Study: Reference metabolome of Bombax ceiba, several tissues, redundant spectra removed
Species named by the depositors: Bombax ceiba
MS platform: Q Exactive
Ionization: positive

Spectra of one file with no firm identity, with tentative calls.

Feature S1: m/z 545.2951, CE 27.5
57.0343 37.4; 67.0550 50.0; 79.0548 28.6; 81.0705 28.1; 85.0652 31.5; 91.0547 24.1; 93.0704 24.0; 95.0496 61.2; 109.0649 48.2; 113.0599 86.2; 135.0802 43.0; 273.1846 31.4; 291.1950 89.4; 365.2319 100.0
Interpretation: C27H45O11+; most likely C27H44O11 as [M+H]+. No structure assigned. Estimated probability 0.76.
Assigned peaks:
57.0343 C3H5O+
67.0550 C5H7+
79.0548 C6H7+
81.0705 C6H9+
85.0652 C5H9O+
91.0547 C7H7+
93.0704 C7H9+
95.0496 C6H7O+
109.0649 C7H9O+
113.0599 C6H9O2+
135.0802 C9H11O+
273.1846 C18H25O2+
291.1950 C18H27O3+
365.2319 C21H33O5+

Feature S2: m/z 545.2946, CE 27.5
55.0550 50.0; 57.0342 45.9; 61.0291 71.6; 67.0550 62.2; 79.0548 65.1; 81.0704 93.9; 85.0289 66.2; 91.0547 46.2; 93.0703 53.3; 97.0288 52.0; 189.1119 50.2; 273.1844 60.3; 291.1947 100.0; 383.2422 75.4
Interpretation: Composition C27H45O11+; not identified further. Estimated probability 0.96.
Assigned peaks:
55.0550 C4H7+
57.0342 C3H5O+
61.0291 C2H5O2+
67.0550 C5H7+
79.0548 C6H7+
81.0704 C6H9+
85.0289 C4H5O2+
91.0547 C7H7+
93.0703 C7H9+
97.0288 C5H5O2+
189.1119 C9H17O4+
273.1844 C18H25O2+
383.2422 C21H35O6+

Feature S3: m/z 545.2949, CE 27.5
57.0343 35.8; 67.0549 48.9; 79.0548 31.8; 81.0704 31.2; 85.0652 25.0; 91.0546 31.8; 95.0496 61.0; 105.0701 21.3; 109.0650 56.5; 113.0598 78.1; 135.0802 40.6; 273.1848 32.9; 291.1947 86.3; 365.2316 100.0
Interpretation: C27H45O11+; most likely C27H44O11 as [M+H]+. No structure assigned. Estimated probability 0.75.
Assigned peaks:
57.0343 C3H5O+
67.0549 C5H7+
79.0548 C6H7+
81.0704 C6H9+
85.0652 C5H9O+
91.0546 C7H7+
95.0496 C6H7O+
105.0701 C8H9+
109.0650 C7H9O+
113.0598 C6H9O2+
135.0802 C9H11O+
273.1848 C18H25O2+
365.2316 C21H33O5+

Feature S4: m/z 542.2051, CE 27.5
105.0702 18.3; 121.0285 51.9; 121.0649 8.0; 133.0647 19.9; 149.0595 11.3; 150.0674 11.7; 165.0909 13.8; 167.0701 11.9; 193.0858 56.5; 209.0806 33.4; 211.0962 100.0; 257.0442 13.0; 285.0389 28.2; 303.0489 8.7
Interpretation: Tentative composition C25H36NO10S+. Estimated probability 0.81.
Assigned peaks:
105.0702 C8H9+
121.0285 C7H5O2+
121.0649 C8H9O+
133.0647 C9H9O+
149.0595 C9H9O2+
150.0674 C9H10O2+•
165.0909 C10H13O2+
167.0701 C9H11O3+
193.0858 C11H13O3+
209.0806 C11H13O4+
211.0962 C11H15O4+
257.0442 C14H9O5+
285.0389 C15H9O6+

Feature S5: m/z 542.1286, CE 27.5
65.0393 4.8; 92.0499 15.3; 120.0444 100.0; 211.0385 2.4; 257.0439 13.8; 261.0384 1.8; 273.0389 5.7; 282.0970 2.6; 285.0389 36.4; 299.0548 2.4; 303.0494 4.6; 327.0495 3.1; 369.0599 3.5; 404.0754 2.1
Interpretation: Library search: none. Candidate ion formulas, none certain: C18H30N3O12P2+ (score 0.73, explains 100%). If right, neutral C18H29N3O12P2, [M+H]+. If C18H30N3O12P2+: fragments: 303.0494 C15H11O7+, 285.0389 C15H9O6+, 273.0389 C14H9O6+, 257.0439 C14H9O5+, 120.0444 C7H6NO+, 92.0499 C6H6N+, 65.0393 C5H5+.

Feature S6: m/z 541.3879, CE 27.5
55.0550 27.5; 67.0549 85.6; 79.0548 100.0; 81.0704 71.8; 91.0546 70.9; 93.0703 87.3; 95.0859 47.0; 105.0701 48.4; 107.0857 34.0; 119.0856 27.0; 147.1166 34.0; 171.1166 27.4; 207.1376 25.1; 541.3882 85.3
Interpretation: Tentative composition C34H53O5+.
Assigned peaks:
55.0550 C4H7+
67.0549 C5H7+
79.0548 C6H7+
81.0704 C6H9+
91.0546 C7H7+
93.0703 C7H9+
95.0859 C7H11+
105.0701 C8H9+
107.0857 C8H11+
119.0856 C9H11+
147.1166 C11H15+
171.1166 C13H15+
207.1376 C13H19O2+
541.3882 C34H53O5+ (precursor)

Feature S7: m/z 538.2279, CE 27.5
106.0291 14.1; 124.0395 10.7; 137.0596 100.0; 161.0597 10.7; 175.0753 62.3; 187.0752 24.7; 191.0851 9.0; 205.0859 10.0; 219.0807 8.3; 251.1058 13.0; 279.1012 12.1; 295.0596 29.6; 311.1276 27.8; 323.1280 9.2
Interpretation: [M+NH4]+ of C26H32O11; a weak lead is Dehydrodiconiferyl alcohol 4-O-beta-D-glucopyranoside, COc1cc(C2Oc3c(OC)cc(C=CCO)cc3C2CO)ccc1OC1OC(CO)C(O)C(O)C1O or something close to it. Likely class: 2-arylbenzofuran flavonoids. Estimated probability 0.56.
Assigned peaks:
137.0596 C8H9O2+
161.0597 C10H9O2+
175.0753 C11H11O2+
187.0752 C12H11O2+
191.0851 C15H11+
205.0859 C12H13O3+
219.0807 C16H11O+
279.1012 C18H15O3+
295.0596 C17H11O5+
311.1276 C19H19O4+
Ranked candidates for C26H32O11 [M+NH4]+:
Dehydrodiconiferyl alcohol 4-O-beta-D-glucopyranoside, COc1cc(C2Oc3c(OC)cc(C=CCO)cc3C2CO)ccc1OC1OC(CO)C(O)C(O)C1O 0.36
not listed 0.64

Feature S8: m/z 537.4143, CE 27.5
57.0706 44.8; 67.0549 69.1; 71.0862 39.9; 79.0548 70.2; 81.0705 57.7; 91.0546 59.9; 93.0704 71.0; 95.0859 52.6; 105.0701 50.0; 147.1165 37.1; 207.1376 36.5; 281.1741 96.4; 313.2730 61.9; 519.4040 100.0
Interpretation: Tentative composition C32H57O6+.
Assigned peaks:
57.0706 C4H9+
67.0549 C5H7+
71.0862 C5H11+
79.0548 C6H7+
81.0705 C6H9+
91.0546 C7H7+
93.0704 C7H9+
95.0859 C7H11+
105.0701 C8H9+
147.1165 C11H15+
207.1376 C13H19O2+
519.4040 C32H55O5+ loss of H2O

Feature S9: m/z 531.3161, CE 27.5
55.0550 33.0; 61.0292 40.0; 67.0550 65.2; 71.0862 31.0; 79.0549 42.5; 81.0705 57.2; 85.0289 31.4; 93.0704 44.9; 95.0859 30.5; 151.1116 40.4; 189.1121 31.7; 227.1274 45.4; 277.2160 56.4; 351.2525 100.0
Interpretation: Tentatively the lipid MGMG 18:3;O (C27H46O10, [M+H]+). Estimated probability 0.52.
Assigned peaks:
55.0550 C4H7+
61.0292 C2H5O2+
67.0550 C5H7+
71.0862 C5H11+
79.0549 C6H7+
81.0705 C6H9+
85.0289 C4H5O2+
93.0704 C7H9+
95.0859 C7H11+
151.1116 C10H15O+
189.1121 C9H17O4+
227.1274 C12H19O4+
277.2160 C18H29O2+
351.2525 C21H35O4+

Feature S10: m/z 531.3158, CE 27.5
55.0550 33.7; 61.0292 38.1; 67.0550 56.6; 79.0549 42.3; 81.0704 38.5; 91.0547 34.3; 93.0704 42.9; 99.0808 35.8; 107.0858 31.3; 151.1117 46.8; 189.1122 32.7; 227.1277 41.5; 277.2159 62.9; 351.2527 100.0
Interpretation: Tentatively the lipid MGMG 18:3;O (C27H46O10, [M+H]+). Estimated probability 0.52.
Assigned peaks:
55.0550 C4H7+
61.0292 C2H5O2+
67.0550 C5H7+
79.0549 C6H7+
81.0704 C6H9+
91.0547 C7H7+
93.0704 C7H9+
99.0808 C6H11O+
107.0858 C8H11+
151.1117 C10H15O+
189.1122 C9H17O4+
227.1277 C12H19O4+
277.2159 C18H29O2+
351.2527 C21H35O4+

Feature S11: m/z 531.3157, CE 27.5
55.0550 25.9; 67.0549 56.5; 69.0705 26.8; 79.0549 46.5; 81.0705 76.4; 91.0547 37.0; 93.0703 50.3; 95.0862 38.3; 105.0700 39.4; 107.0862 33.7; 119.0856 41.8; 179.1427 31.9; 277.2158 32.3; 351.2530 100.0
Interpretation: Tentatively the lipid MGMG 18:3;O (C27H46O10, [M+H]+). Estimated probability 0.54.
Assigned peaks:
55.0550 C4H7+
67.0549 C5H7+
69.0705 C5H9+
79.0549 C6H7+
81.0705 C6H9+
91.0547 C7H7+
93.0703 C7H9+
95.0862 C7H11+
105.0700 C8H9+
107.0862 C8H11+
119.0856 C9H11+
179.1427 C12H19O+
277.2158 C18H29O2+
351.2530 C21H35O4+

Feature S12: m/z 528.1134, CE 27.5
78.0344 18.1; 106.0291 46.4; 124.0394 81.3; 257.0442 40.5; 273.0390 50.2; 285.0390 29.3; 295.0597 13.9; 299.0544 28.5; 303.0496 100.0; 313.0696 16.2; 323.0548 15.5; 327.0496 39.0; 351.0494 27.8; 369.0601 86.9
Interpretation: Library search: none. No confident formula. Small ions: 124.0394 C6H6NO2+, 78.0344 C5H4N+.

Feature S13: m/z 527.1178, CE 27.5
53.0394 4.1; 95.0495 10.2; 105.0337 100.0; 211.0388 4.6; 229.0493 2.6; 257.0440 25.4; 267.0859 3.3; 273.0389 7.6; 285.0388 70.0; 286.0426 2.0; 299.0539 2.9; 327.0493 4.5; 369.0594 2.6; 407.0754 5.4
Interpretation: [M+H]+ of C26H22O12; best candidate, uncertain: O=C(OC1C(c2c(O)cc3oc4cc(O)c(O)cc4c(=O)c3c2O)OC(CO)C(O)C1O)c1ccccc1. Likely class: Benzopyrans. Estimated probability 0.65.
Assigned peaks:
53.0394 C4H5+
95.0495 C6H7O+
105.0337 C7H5O+
211.0388 C13H7O3+
257.0440 C14H9O5+
273.0389 C14H9O6+
285.0388 C15H9O6+
407.0754 C22H15O8+
Ranked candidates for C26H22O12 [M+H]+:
O=C(OC1C(c2c(O)cc3oc4cc(O)c(O)cc4c(=O)c3c2O)OC(CO)C(O)C1O)c1ccccc1 0.65
not listed 0.35

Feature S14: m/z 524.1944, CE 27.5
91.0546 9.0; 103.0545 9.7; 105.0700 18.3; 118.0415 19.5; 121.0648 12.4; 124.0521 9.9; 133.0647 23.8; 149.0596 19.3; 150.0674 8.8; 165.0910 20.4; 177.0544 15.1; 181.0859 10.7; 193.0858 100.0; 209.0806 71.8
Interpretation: Tentative composition C25H34NO9S+. Estimated probability 0.63.
Assigned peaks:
91.0546 C7H7+
103.0545 C8H7+
105.0700 C8H9+
118.0415 C8H6O+•
121.0648 C8H9O+
133.0647 C9H9O+
149.0596 C9H9O2+
165.0910 C10H13O2+
177.0544 C10H9O3+
181.0859 C10H13O3+
193.0858 C11H13O3+
209.0806 C11H13O4+

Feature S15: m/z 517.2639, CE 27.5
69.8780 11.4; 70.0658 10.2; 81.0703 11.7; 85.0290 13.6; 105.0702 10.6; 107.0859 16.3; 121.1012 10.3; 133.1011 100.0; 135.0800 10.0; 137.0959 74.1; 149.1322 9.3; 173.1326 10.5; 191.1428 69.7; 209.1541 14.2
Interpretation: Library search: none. No confident formula. Small ions: 173.1326 C13H17+, 149.1322 C11H17+, 137.0959 C9H13O+, 133.1011 C10H13+, 121.1012 C9H13+, 107.0859 C8H11+, 105.0702 C8H9+, 85.0290 C4H5O2+, 81.0703 C6H9+.

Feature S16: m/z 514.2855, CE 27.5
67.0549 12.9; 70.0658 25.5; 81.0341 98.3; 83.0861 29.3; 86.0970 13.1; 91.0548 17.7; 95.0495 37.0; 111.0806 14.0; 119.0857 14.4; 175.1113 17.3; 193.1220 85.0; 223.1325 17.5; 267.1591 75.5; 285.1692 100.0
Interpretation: Composition C22H44NO12+; not identified further. Estimated probability 0.96.
Assigned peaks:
67.0549 C5H7+
81.0341 C5H5O+
83.0861 C6H11+
91.0548 C7H7+
95.0495 C6H7O+
111.0806 C7H11O+
119.0857 C9H11+
175.1113 C12H15O+
193.1220 C12H17O2+
223.1325 C13H19O3+
267.1591 C15H23O4+

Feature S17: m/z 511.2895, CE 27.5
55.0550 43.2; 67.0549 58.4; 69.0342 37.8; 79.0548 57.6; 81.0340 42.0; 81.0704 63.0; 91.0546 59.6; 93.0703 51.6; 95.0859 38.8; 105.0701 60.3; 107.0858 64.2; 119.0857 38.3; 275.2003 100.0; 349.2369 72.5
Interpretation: Tentative composition C27H43O9+. Estimated probability 0.81.
Assigned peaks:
55.0550 C4H7+
67.0549 C5H7+
69.0342 C4H5O+
79.0548 C6H7+
81.0340 C5H5O+
81.0704 C6H9+
91.0546 C7H7+
93.0703 C7H9+
95.0859 C7H11+
105.0701 C8H9+
107.0858 C8H11+
119.0857 C9H11+
275.2003 C18H27O2+
349.2369 C21H33O4+

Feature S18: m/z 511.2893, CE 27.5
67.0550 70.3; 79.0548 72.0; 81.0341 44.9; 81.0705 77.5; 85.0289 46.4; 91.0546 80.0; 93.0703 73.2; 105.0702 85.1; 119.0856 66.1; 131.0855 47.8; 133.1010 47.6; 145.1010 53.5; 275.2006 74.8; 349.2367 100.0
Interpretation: Tentative composition C27H43O9+. Estimated probability 0.81.
Assigned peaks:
67.0550 C5H7+
79.0548 C6H7+
81.0341 C5H5O+
81.0705 C6H9+
85.0289 C4H5O2+
91.0546 C7H7+
93.0703 C7H9+
105.0702 C8H9+
119.0856 C9H11+
131.0855 C10H11+
133.1010 C10H13+
145.1010 C11H13+
275.2006 C18H27O2+
349.2367 C21H33O4+

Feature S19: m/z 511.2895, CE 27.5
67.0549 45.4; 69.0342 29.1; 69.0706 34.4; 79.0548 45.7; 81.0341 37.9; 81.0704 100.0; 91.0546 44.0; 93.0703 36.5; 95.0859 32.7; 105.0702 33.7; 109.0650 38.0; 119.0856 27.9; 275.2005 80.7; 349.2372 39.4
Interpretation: Tentative composition C27H43O9+. Estimated probability 0.81.
Assigned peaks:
67.0549 C5H7+
69.0342 C4H5O+
69.0706 C5H9+
79.0548 C6H7+
81.0341 C5H5O+
81.0704 C6H9+
91.0546 C7H7+
93.0703 C7H9+
95.0859 C7H11+
105.0702 C8H9+
109.0650 C7H9O+
119.0856 C9H11+
275.2005 C18H27O2+
349.2372 C21H33O4+

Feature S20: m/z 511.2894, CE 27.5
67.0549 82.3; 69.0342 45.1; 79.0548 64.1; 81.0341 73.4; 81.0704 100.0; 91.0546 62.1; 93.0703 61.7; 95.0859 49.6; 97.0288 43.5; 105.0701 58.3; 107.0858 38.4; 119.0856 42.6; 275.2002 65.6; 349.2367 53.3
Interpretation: Tentative composition C27H43O9+. Estimated probability 0.81.
Assigned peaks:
67.0549 C5H7+
69.0342 C4H5O+
79.0548 C6H7+
81.0341 C5H5O+
81.0704 C6H9+
91.0546 C7H7+
93.0703 C7H9+
95.0859 C7H11+
97.0288 C5H5O2+
105.0701 C8H9+
107.0858 C8H11+
119.0856 C9H11+
275.2002 C18H27O2+
349.2367 C21H33O4+

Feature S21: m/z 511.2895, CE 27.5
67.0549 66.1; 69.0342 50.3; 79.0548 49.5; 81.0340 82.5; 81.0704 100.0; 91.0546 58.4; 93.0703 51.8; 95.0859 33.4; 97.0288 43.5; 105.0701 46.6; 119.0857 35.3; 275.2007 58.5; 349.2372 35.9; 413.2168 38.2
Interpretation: Tentative composition C27H43O9+. Estimated probability 0.81.
Assigned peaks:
67.0549 C5H7+
69.0342 C4H5O+
79.0548 C6H7+
81.0340 C5H5O+
81.0704 C6H9+
91.0546 C7H7+
93.0703 C7H9+
95.0859 C7H11+
97.0288 C5H5O2+
105.0701 C8H9+
119.0857 C9H11+
275.2007 C18H27O2+
349.2372 C21H33O4+
413.2168 C21H33O8+ loss of C6H10O

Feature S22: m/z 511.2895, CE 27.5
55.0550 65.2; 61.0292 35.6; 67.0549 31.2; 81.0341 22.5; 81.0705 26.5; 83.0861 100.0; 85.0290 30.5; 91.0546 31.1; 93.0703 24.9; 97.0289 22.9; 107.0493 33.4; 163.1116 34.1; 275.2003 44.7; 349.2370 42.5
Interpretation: Tentative composition C27H43O9+. Estimated probability 0.81.
Assigned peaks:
55.0550 C4H7+
61.0292 C2H5O2+
67.0549 C5H7+
81.0341 C5H5O+
81.0705 C6H9+
83.0861 C6H11+
85.0290 C4H5O2+
91.0546 C7H7+
93.0703 C7H9+
97.0289 C5H5O2+
107.0493 C7H7O+
163.1116 C11H15O+
275.2003 C18H27O2+
349.2370 C21H33O4+

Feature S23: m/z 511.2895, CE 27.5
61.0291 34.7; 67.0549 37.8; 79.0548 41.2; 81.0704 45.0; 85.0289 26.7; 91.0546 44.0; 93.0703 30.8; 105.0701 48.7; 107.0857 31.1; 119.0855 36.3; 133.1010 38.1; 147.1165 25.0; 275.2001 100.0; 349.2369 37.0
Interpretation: Tentative composition C27H43O9+. Estimated probability 0.81.
Assigned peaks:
61.0291 C2H5O2+
67.0549 C5H7+
79.0548 C6H7+
81.0704 C6H9+
85.0289 C4H5O2+
91.0546 C7H7+
93.0703 C7H9+
105.0701 C8H9+
107.0857 C8H11+
119.0855 C9H11+
133.1010 C10H13+
147.1165 C11H15+
275.2001 C18H27O2+
349.2369 C21H33O4+

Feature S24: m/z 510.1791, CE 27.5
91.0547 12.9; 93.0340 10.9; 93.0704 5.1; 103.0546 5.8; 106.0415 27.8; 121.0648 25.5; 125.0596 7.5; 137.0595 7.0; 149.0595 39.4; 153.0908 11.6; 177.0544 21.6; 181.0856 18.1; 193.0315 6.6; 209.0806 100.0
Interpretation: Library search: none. Candidate ion formulas, none certain: C24H32NO9S+ (score 0.33, explains 100%); C18H33NNaO14+ (score 0.12, explains 96%). Small ions: 125.0596 C7H9O2+, 121.0648 C8H9O+, 103.0546 C8H7+, 93.0704 C7H9+, 93.0340 C6H5O+, 91.0547 C7H7+.

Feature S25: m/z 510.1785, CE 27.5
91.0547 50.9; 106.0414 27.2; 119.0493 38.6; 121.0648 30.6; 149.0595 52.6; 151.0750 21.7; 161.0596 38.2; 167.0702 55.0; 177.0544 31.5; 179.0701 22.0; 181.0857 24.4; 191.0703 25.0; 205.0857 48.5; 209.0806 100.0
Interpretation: C24H32NO9S+; most likely C24H31NO9S as [M+H]+. No structure assigned. Estimated probability 0.77.
Assigned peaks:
91.0547 C7H7+
106.0414 C7H6O+•
119.0493 C8H7O+
121.0648 C8H9O+
149.0595 C9H9O2+
151.0750 C9H11O2+
161.0596 C10H9O2+
167.0702 C9H11O3+
177.0544 C10H9O3+
179.0701 C10H11O3+
181.0857 C10H13O3+
191.0703 C11H11O3+
205.0857 C12H13O3+
209.0806 C11H13O4+
Ranked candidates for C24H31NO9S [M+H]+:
COc1cc(C=CCO)ccc1OC(CO)C(SCC(N)C(=O)O)c1cc(OC)c(O)c(OC)c1 (in silico) 0.11
COc1cc(C(SCC(N)C(=O)O)C(CO)Oc2c(OC)cc(C=CCO)cc2OC)ccc1O (in silico) 0.04
not listed 0.85

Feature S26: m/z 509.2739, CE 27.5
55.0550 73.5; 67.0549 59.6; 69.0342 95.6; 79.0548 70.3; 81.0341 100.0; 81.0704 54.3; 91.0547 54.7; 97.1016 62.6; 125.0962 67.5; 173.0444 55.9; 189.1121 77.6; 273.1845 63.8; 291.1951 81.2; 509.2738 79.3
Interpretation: Tentative composition C27H41O9+. Estimated probability 0.78.
Assigned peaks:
55.0550 C4H7+
67.0549 C5H7+
69.0342 C4H5O+
79.0548 C6H7+
81.0341 C5H5O+
81.0704 C6H9+
91.0547 C7H7+
97.1016 C7H13+
125.0962 C8H13O+
173.0444 C7H9O5+
189.1121 C9H17O4+
273.1845 C18H25O2+
291.1951 C18H27O3+
509.2738 C27H41O9+ (precursor)

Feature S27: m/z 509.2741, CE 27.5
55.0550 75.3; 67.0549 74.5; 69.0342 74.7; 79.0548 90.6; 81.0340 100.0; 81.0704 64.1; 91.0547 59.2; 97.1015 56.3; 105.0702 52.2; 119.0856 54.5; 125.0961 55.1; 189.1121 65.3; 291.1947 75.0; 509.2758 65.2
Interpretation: Tentative composition C27H41O9+. Estimated probability 0.78.
Assigned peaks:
55.0550 C4H7+
67.0549 C5H7+
69.0342 C4H5O+
79.0548 C6H7+
81.0340 C5H5O+
81.0704 C6H9+
91.0547 C7H7+
97.1015 C7H13+
105.0702 C8H9+
119.0856 C9H11+
125.0961 C8H13O+
189.1121 C9H17O4+
509.2758 C27H41O9+ (precursor)

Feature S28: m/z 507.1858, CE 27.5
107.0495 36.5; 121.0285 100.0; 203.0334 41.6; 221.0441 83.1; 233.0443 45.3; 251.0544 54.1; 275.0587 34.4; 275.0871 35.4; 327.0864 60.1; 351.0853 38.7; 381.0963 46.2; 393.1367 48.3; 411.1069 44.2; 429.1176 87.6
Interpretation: C25H31O11+; most likely C25H30O11 as [M+H]+. No structure assigned. Estimated probability 0.78.
Assigned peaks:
107.0495 C7H7O+
121.0285 C7H5O2+
203.0334 C11H7O4+
221.0441 C11H9O5+
233.0443 C12H9O5+
251.0544 C12H11O6+
327.0864 C18H15O6+
411.1069 C22H19O8+ loss of C3H12O3
429.1176 C22H21O9+ loss of C3H10O2

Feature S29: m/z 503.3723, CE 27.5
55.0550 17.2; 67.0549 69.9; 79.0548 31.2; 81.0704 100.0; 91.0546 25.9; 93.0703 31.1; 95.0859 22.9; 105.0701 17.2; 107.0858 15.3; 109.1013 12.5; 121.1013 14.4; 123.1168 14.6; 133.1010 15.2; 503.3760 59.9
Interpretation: Tentative composition C31H51O5+. Estimated probability 0.77.
Assigned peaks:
55.0550 C4H7+
67.0549 C5H7+
79.0548 C6H7+
81.0704 C6H9+
91.0546 C7H7+
93.0703 C7H9+
95.0859 C7H11+
105.0701 C8H9+
107.0858 C8H11+
109.1013 C8H13+
121.1013 C9H13+
123.1168 C9H15+
133.1010 C10H13+
503.3760 C31H51O5+ (precursor)
